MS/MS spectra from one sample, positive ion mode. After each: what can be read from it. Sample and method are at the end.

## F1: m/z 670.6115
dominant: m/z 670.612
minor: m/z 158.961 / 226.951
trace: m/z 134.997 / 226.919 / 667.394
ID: Reads as inorganic or metal-containing ion. This scan alone may not settle the call. Confidence 0.72. RT 11.4 min.

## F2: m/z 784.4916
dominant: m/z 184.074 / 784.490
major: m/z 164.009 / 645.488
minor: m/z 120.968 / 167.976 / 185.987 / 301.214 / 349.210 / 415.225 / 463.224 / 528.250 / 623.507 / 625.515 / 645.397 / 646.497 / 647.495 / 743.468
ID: Ion formula probably C43H72NNaO8P+. Confidence 0.58. RT 12.1 min.
Peak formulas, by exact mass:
- 120.968 C2H2O4P+
- 528.250 C27H40NNaO6P+
- 784.490 precursor

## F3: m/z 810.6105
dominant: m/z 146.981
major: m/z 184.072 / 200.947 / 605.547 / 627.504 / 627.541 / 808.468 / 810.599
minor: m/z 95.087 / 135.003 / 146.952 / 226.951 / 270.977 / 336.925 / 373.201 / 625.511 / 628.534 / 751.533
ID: Mass differences fit C3H9N to 751.533. Low-mass fragments fit 95.087 C7H11+. RT 11.9 min.

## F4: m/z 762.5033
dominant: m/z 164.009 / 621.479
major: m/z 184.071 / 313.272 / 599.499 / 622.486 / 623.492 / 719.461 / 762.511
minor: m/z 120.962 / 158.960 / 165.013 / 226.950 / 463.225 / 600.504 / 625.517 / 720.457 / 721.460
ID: Ion formula probably C41H74NNaO8P+. This scan alone may not settle the call. Confidence 0.74. RT 11.7 min.
Peak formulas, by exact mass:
- 313.272 C19H37O3+
- 625.517 C39H70NaO4+ (loss of C2H4NO4P)
- 719.461 C39H69NaO8P+ (loss of C2H5N)
- 720.457 C38H68NNaO8P+ (loss of C3H6)
- 762.511 precursor

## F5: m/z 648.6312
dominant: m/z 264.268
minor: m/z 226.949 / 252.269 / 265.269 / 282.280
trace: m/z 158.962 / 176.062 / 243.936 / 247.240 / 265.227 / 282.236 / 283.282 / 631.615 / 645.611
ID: A weak lead: Cer 42:2;O2, C42H81NO3, [M+H]+. Confidence 0.60. RT 11.5 min.
Peak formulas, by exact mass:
- 252.269 C17H34N+
- 264.268 C18H34N+
- 282.280 C18H36NO+

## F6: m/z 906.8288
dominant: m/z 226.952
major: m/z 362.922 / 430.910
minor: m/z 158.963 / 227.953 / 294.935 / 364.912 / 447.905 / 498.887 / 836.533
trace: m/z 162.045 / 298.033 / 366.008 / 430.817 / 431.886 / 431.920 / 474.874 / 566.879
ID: Likely salt cluster ion: C13H13O26Na14+. This scan alone may not settle the call. Confidence 0.88. RT 11.8 min.

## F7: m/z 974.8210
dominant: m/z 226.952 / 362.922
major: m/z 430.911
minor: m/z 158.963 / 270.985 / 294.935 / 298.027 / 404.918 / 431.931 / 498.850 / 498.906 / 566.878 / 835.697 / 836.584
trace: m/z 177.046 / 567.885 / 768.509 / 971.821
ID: Ion formula probably C63H108NO6+. This scan alone may not settle the call. Much of the strong signal is not assigned to this ion. RT 11.4 min.

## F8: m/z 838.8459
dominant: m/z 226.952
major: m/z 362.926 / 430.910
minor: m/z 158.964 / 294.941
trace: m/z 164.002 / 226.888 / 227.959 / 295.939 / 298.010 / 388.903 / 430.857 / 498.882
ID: Likely salt cluster ion: C12H8O20F6Na11+. Confidence 0.89. RT 11.8 min.

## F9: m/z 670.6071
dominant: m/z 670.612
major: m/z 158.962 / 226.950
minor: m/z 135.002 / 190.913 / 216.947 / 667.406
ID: Ion formula C42H81NNaO3+; adduct and structure open. This ion alone may not settle the call. RT 11.4 min.

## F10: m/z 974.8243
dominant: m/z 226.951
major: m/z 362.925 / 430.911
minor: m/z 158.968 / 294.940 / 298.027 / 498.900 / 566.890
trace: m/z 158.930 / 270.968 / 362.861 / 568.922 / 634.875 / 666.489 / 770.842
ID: Ion formula probably C63H108NO6+. This scan alone may not settle the call. Much of the strong signal is not assigned to this ion. RT 11.9 min.

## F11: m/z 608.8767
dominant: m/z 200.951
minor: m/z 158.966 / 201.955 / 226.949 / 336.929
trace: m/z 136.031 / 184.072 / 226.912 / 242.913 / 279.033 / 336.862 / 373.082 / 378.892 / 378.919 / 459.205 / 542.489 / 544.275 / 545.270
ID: Reads as inorganic or metal-containing ion. Confidence 0.80. RT 12.3 min.

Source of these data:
Source given for the study: animalia
Instrument: maXis
Preparation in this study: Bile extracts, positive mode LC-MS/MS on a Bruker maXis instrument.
Method: positive mode LC-MS/MS, maXis
Material: bile
Title: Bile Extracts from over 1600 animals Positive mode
Tags: Bile Acids, Animals, Bile Salts
